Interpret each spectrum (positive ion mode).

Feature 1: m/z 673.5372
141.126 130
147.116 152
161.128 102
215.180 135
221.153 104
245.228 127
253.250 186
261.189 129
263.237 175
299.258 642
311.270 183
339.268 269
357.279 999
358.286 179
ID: Tentatively CCCCCCCCC=CCCCCCCCC(=O)OC1CCC2(C)C(C1)CC(O)C1C2CC(O)C2(C)C(C(C)CCC(=O)O)CCC12 or a related isomer (C42H72O6, [M+H]+). This scan alone may not settle the call. Confidence 0.52. Observed at 13.4 min.
Annotated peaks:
m/z 357.279 C24H37O2+
m/z 339.268 C24H35O+
m/z 311.270 C23H35+
m/z 299.258 C18H35O3+
m/z 263.237 C18H31O+
m/z 253.250 C17H33O+
m/z 221.153 C14H21O2+
m/z 215.180 C16H23+
m/z 147.116 C11H15+
m/z 141.126 C9H17O+

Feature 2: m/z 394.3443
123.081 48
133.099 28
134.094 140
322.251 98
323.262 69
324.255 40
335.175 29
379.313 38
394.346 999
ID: Likely DODPA, CC(C)(C)CC(C)(C)c1ccc(Nc2ccc(C(C)(C)CC(C)(C)C)cc2)cc1 or a close isomer (C28H43N, [M+H]+). Class: Benzene and substituted derivatives. Confidence 0.79. Observed at 13.4 min.
Annotated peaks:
m/z 394.346 precursor
m/z 322.251 C23H32N+ loss of C5H12
m/z 134.094 C9H12N+
m/z 133.099 C10H13+
Chance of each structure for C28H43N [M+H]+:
DODPA, CC(C)(C)CC(C)(C)c1ccc(Nc2ccc(C(C)(C)CC(C)(C)C)cc2)cc1, p=0.46
CCCCCC(C)(C)c1ccc(Nc2ccc(C(C)(C)CCCCC)cc2)cc1, p=0.13
CCC(C)(C)C(C)(C)c1ccc(Nc2ccc(C(C)(C)C(C)(C)CC)cc2)cc1, p=0.04
CCCC(C)C(C)(C)c1ccc(Nc2ccc(C(C)(C)C(C)CCC)cc2)cc1, p=0.03
other, p=0.34

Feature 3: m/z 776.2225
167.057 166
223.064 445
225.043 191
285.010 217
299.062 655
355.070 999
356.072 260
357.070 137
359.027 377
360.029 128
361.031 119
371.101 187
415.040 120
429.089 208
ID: Reads as siloxane background ion. Confidence 0.95. Observed at 13.5 min.

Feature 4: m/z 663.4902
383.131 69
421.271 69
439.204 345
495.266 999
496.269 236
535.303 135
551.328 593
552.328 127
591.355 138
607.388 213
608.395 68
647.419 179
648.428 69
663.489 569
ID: Best ion formula, uncertain: C36H68N2NaO7+. This scan alone may not settle the call. Some main peaks are unassigned, so the spectrum may be mixed. Observed at 13.6 min.

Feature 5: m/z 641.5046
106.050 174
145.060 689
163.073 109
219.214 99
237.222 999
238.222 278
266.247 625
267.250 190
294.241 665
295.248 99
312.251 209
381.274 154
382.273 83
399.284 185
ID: C36H69N2O7+; most likely C36H68N2O7 as [M+H]+. No structure assigned. Class: Carboxylic acids and derivatives. Confidence 0.99. Observed at 13.7 min.
Annotated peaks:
m/z 399.284 C21H39N2O5+
m/z 382.273 C18H40NO7+
m/z 381.274 C21H37N2O4+
m/z 312.251 C18H34NO3+
m/z 294.241 C18H32NO2+
m/z 266.247 C17H32NO+
m/z 237.222 C16H29O+
m/z 163.073 C10H11O2+
m/z 145.060 C5H9N2O3+
m/z 106.050 C3H8NO3+
Chance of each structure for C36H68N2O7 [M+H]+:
CC(C)CCCCCCCCCCCC(=O)OC(CCCCCCCCCCC(C)C)CC(=O)NCC(=O)NC(CO)C(=O)O, p=0.09
Topostin D (D640), CCCCCCCCCCCCCC(CC(=O)NCC(=O)NC(CO)C(=O)O)OC(=O)CCCCCCCCCCCC(C)C, p=0.09
NAGlySer 15:0/16:0, CCCCCCCCCCCCCCC(=O)OC(CCCCCCCC)CCCCCCC(=O)NCC(=O)NC(CO)C(=O)O, p=0.05
other, p=0.77

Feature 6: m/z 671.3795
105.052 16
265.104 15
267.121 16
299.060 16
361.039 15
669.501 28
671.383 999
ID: Best ion formula, uncertain: C38H56ClN2O6+. This scan alone may not settle the call. Observed at 14.0 min.

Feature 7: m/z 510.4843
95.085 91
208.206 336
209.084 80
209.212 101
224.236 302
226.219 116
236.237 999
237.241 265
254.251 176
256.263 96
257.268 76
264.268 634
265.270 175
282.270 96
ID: A weak lead: Cer 32:1;O2, C32H63NO3, [M+H]+. Confidence 0.54. Observed at 14.0 min.
Annotated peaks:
m/z 264.268 C18H34N+
m/z 256.263 C16H34NO+
m/z 236.237 C16H30N+
m/z 224.236 C15H30N+
m/z 208.206 C14H26N+
m/z 95.085 C7H11+

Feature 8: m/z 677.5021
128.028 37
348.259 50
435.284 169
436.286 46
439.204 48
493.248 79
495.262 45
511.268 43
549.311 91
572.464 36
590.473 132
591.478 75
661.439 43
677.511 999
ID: Best ion formula, uncertain: C37H70N2NaO7+. This scan alone may not settle the call. Observed at 14.1 min.

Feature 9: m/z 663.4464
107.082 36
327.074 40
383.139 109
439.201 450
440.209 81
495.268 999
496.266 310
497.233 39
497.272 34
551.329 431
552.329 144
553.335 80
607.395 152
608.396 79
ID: [M+H]+ of C42H63O4P, probably Tris(2,4-di-tert-butylphenyl)phosphate, CC(C)(C)c1ccc(OP(=O)(Oc2ccc(C(C)(C)C)cc2C(C)(C)C)Oc2ccc(C(C)(C)C)cc2C(C)(C)C)c(C(C)(C)C)c1. Class: Organic phosphoric acids and derivatives. Confidence 0.84. Observed at 14.2 min.
Annotated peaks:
m/z 607.395 C38H56O4P+ loss of C4H8
m/z 551.329 C34H48O4P+ loss of C8H16
m/z 495.268 C30H40O4P+ loss of C12H24
m/z 439.201 C26H32O4P+
m/z 383.139 C22H24O4P+
m/z 327.074 C18H16O4P+
Chance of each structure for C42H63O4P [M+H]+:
Tris(2,4-di-tert-butylphenyl)phosphate, CC(C)(C)c1ccc(OP(=O)(Oc2ccc(C(C)(C)C)cc2C(C)(C)C)Oc2ccc(C(C)(C)C)cc2C(C)(C)C)c(C(C)(C)C)c1, p=0.84
other, p=0.16

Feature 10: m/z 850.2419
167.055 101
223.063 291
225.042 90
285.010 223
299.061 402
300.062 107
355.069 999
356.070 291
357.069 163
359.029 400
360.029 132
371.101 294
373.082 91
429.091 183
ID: Reads as siloxane background ion. Confidence 0.95. Observed at 14.3 min.

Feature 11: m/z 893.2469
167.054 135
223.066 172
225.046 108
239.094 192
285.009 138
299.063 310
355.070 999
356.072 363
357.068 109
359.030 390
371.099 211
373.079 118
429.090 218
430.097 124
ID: Reads as siloxane background ion. Confidence 0.95. Observed at 14.3 min.

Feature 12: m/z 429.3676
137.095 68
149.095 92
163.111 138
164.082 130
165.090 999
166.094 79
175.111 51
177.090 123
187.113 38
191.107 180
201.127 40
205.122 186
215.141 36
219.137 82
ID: C29H49O2+; most likely C29H48O2 as [M+H]+. No structure assigned. Class: Prenol lipids. Confidence 0.74. Observed at 14.6 min.
Annotated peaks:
m/z 219.137 C14H19O2+
m/z 205.122 C13H17O2+
m/z 201.127 C14H17O+
m/z 191.107 C12H15O2+
m/z 177.090 C11H13O2+
m/z 175.111 C12H15O+
m/z 165.090 C10H13O2+
m/z 163.111 C11H15O+
m/z 149.095 C10H13O+
m/z 137.095 C9H13O+
Chance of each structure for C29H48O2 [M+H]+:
C=C(C)CCCC(C)CCCC(C)CCCC1(C)CCc2c(C)c(O)c(C)c(C)c2O1, p=0.30
C=C(C)C(CCC(C)CCCC(C)C)CCC1(C)CCc2c(C)c(O)c(C)c(C)c2O1, p=0.03
other, p=0.67

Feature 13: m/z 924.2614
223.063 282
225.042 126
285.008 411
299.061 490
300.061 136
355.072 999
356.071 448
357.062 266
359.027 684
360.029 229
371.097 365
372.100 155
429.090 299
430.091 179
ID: Reads as siloxane background ion. Confidence 0.95. Observed at 15.1 min.

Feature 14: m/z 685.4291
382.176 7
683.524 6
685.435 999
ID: [M+Na]+ of C42H63O4P, probably Tris(2,4-di-tert-butylphenyl)phosphate, CC(C)(C)c1ccc(OP(=O)(Oc2ccc(C(C)(C)C)cc2C(C)(C)C)Oc2ccc(C(C)(C)C)cc2C(C)(C)C)c(C(C)(C)C)c1. Class: Organic phosphoric acids and derivatives. Another ion of the same compound would help confirm this. Confidence 0.77. Observed at 15.6 min.

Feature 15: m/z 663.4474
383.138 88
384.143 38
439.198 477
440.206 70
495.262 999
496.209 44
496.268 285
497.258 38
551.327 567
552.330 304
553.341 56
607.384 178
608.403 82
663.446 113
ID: [M+H]+ of C42H63O4P, probably Tris(2,4-di-tert-butylphenyl)phosphate, CC(C)(C)c1ccc(OP(=O)(Oc2ccc(C(C)(C)C)cc2C(C)(C)C)Oc2ccc(C(C)(C)C)cc2C(C)(C)C)c(C(C)(C)C)c1. Confidence 0.84. Observed at 15.7 min.
Annotated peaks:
m/z 663.446 precursor
m/z 607.384 C38H56O4P+ loss of C4H8
m/z 553.341 C34H50O4P+ loss of C8H14
m/z 551.327 C34H48O4P+ loss of C8H16
m/z 495.262 C30H40O4P+ loss of C12H24
m/z 439.198 C26H32O4P+
m/z 383.138 C22H24O4P+
Chance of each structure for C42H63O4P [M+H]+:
Tris(2,4-di-tert-butylphenyl)phosphate, CC(C)(C)c1ccc(OP(=O)(Oc2ccc(C(C)(C)C)cc2C(C)(C)C)Oc2ccc(C(C)(C)C)cc2C(C)(C)C)c(C(C)(C)C)c1, p=0.84
other, p=0.16

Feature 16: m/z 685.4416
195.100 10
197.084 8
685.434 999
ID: Best ion formula, uncertain: C42H63NaO4P+. Another ion of the same compound would help confirm this. Observed at 16.2 min.

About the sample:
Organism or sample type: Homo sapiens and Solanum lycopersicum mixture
Acquired on: maXis
Extract: 70/30 methanol/water, SPE Oasis HLB
Material: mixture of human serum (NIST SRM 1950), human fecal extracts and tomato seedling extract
Serum percent: 20
Data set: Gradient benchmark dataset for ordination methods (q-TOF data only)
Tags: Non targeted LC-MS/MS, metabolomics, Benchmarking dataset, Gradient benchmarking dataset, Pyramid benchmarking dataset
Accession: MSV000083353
